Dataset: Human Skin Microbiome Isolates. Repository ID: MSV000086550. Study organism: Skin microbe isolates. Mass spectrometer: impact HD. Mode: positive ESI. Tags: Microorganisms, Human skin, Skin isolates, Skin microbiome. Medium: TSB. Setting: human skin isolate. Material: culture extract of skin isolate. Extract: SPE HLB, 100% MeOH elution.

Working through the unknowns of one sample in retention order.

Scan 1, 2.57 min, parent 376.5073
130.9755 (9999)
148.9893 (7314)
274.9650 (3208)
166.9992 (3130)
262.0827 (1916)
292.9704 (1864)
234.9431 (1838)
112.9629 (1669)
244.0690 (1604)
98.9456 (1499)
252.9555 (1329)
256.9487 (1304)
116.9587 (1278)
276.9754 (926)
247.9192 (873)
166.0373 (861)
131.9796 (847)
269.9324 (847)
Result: Reads as inorganic or metal-containing ion.

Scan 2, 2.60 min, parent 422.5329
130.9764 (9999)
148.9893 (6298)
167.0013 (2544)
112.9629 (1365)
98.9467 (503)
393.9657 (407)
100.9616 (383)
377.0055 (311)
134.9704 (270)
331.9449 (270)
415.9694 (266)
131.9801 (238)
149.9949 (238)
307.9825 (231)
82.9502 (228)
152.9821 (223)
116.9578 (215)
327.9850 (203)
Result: Reads as inorganic or metal-containing ion.

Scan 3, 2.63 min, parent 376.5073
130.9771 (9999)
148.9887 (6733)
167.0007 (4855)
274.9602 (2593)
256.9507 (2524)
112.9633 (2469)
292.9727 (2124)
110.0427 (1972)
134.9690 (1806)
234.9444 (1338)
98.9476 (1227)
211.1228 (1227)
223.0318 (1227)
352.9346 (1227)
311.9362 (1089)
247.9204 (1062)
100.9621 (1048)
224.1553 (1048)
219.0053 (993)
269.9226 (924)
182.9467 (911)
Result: Reads as inorganic or metal-containing ion.

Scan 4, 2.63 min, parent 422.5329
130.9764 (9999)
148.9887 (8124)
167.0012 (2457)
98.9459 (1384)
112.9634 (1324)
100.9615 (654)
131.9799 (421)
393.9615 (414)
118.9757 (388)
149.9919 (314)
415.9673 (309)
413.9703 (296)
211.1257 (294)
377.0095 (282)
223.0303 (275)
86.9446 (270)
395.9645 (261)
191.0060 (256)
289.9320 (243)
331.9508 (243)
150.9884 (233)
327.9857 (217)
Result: Reads as inorganic or metal-containing ion.

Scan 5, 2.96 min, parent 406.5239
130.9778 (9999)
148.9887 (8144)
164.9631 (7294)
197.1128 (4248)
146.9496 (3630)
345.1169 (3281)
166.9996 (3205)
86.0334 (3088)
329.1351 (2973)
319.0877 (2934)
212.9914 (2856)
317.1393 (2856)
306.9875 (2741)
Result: Reads as inorganic or metal-containing ion. This scan alone may not settle the call.

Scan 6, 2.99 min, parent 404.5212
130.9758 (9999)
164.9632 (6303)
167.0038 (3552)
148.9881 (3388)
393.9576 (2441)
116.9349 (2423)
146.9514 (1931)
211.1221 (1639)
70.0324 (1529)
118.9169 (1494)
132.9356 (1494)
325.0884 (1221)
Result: Reads as inorganic or metal-containing ion. This scan alone may not settle the call.

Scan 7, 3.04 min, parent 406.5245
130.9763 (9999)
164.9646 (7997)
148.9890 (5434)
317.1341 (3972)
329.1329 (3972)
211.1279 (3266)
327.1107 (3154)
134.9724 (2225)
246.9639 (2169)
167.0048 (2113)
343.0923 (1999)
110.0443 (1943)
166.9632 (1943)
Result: Reads as inorganic or metal-containing ion. This scan alone may not settle the call.

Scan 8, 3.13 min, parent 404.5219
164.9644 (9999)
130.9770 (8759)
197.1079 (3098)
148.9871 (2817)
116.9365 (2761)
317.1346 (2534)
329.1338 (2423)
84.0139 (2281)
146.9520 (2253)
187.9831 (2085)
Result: Reads as inorganic or metal-containing ion. This scan alone may not settle the call.
